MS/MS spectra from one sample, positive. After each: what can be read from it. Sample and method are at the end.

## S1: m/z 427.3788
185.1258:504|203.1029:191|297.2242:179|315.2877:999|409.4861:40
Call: Ion formula probably C26H51O4+. A better scan would help confirm this. Retention 47.3 min.

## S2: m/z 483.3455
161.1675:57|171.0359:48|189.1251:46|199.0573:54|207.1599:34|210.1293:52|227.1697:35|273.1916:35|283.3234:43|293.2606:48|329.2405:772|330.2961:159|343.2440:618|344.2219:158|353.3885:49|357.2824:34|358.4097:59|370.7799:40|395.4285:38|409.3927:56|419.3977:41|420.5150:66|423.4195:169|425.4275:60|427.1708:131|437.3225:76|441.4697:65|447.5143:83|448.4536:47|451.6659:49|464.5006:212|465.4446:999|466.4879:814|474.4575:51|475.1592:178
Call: The ion is C29H48NaO4+. A better scan would help confirm this. Retention 47.5 min.

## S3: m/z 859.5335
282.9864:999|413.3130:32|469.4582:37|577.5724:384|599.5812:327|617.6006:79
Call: Likely the lipid PI 34:1 (C43H81O13P, [M+Na]+). A better scan would help confirm this. Estimated probability 0.74. Retention 47.6 min.
Peak formulas, by exact mass: 577.5724 C42H73+

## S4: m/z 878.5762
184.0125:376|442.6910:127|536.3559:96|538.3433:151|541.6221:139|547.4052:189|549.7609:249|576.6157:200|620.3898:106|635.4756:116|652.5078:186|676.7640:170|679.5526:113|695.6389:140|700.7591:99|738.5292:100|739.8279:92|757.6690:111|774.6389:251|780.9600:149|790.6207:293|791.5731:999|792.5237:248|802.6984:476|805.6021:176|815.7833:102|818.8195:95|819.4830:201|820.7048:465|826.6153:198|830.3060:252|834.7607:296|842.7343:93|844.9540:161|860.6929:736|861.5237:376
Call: Ion formula probably C45H85NO13P+. Retention 47.7 min.

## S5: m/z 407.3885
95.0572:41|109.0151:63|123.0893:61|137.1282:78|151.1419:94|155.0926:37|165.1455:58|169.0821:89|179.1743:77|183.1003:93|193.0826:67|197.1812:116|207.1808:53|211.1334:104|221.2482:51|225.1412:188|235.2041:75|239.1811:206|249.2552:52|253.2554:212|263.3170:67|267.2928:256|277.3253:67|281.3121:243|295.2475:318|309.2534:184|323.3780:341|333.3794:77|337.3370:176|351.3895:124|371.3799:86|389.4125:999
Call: The ion is C27H51O2+. A better scan would help confirm this. Some main peaks are unassigned, so the spectrum may be mixed. Retention 47.8 min.

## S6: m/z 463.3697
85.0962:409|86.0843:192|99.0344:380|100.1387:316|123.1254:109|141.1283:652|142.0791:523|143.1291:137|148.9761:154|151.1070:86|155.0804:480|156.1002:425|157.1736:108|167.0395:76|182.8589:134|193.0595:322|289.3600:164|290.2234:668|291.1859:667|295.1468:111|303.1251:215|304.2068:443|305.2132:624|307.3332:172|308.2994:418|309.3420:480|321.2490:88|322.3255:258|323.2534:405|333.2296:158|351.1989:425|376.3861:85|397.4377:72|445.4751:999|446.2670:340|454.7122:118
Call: By mass alone: 143.1291 C6H15N4+, 141.1283 C9H17O+. No confident formula. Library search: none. Retention 47.8 min.

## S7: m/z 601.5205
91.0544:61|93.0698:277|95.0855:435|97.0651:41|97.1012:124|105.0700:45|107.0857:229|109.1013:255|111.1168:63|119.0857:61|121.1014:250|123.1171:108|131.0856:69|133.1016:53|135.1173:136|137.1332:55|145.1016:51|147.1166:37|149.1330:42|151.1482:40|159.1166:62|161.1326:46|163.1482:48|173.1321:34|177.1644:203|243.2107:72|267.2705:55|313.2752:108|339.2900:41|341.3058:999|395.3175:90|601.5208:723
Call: Ion formula probably C39H69O4+. Retention 48.0 min.
Peak formulas, by exact mass: 601.5208 C39H69O4+ (precursor); 395.3175 C24H43O4+; 341.3058 C21H41O3+; 339.2900 C21H39O3+; 313.2752 C19H37O3+; 243.2107 C18H27+; 177.1644 C13H21+; 163.1482 C12H19+; 161.1326 C12H17+; 159.1166 C12H15+; 149.1330 C11H17+; 145.1016 C11H13+; 137.1332 C10H17+; 135.1173 C10H15+; 133.1016 C10H13+; 131.0856 C10H11+; 123.1171 C9H15+; 121.1014 C9H13+; 119.0857 C9H11+; 111.1168 C8H15+; 109.1013 C8H13+; 107.0857 C8H11+; 105.0700 C8H9+; 97.1012 C7H13+; 97.0651 C6H9O+; 95.0855 C7H11+; 93.0698 C7H9+; 91.0544 C7H7+

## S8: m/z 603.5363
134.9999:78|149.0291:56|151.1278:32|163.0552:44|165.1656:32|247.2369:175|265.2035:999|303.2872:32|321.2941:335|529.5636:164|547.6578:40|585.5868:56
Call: Ion formula probably C39H71O4+. Some main peaks are unassigned, so the spectrum may be mixed. Retention 48.1 min.

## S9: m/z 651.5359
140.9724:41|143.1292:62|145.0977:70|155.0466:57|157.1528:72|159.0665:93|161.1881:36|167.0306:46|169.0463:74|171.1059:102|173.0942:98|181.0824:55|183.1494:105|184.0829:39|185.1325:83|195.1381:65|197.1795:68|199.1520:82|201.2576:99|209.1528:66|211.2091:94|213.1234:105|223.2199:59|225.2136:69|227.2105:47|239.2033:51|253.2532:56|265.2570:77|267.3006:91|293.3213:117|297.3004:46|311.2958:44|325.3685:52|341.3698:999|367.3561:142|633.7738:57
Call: Ion formula probably C43H71O4+. Some main peaks are unassigned, so the spectrum may be mixed. Retention 48.2 min.

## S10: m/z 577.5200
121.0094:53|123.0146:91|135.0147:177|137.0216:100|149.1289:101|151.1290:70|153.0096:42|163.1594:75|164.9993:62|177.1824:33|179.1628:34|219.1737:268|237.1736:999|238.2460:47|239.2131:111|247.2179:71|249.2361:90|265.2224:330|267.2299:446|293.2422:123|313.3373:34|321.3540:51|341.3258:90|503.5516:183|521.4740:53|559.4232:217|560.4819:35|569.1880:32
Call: Ion formula probably C37H69O4+. Retention 48.2 min.

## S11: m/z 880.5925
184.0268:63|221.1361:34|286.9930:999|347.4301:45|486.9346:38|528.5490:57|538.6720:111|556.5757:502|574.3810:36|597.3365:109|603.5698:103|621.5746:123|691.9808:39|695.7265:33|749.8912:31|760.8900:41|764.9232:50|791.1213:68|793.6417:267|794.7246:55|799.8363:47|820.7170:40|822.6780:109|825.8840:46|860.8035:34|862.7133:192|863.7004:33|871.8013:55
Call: Ion formula probably C45H87NO13P+. Another ion of the same compound would help confirm this. Retention 48.3 min.

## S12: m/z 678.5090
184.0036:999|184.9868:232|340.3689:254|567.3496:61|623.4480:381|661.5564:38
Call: The ion is C36H73NO8P+. Retention 48.3 min.

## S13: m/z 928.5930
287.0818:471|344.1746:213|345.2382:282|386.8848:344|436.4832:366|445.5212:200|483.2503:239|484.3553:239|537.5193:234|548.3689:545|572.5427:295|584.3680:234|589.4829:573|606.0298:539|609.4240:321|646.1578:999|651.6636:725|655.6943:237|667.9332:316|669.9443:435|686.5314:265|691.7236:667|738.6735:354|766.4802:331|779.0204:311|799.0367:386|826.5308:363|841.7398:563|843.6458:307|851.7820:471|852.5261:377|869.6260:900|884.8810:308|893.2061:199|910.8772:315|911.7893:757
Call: Ion formula probably C49H87NO13P+. Some main peaks are unassigned, so the spectrum may be mixed. Retention 48.3 min.

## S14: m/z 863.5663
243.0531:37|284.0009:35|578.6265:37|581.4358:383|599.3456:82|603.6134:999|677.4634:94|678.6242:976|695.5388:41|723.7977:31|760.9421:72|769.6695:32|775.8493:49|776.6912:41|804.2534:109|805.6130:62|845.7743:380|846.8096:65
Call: Ion formula probably C45H84O13P+. Another ion of the same compound would help confirm this. Retention 48.4 min.

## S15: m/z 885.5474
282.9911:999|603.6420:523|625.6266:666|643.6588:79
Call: Ion formula probably C45H83NaO13P+. A better scan would help confirm this. Retention 48.5 min.

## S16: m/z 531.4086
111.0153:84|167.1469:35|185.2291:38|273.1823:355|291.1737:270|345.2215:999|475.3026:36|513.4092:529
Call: Ion formula probably C30H59O5S+. A better scan would help confirm this. Some main peaks are unassigned, so the spectrum may be mixed. Retention 48.6 min.

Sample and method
Organism: Homo sapiens
Instrument: LTQ Orbitrap Velos
Study design: Primary human lung fibroblasts were infected with recombinant MERS coronavirus (icMERS-CoV) or mock-infected, and cells were collected over a 0 to 48 h time course for lipidomics. The design compares infected with time-matched mock cells, with five replicates per condition.
Run details: time: 48 h; material: primary lung fibroblasts; treatment: mock infection (no virus); method: lipidomics LC-MS/MS, positive mode, HSS T3, LTQ Orbitrap Velos
Study: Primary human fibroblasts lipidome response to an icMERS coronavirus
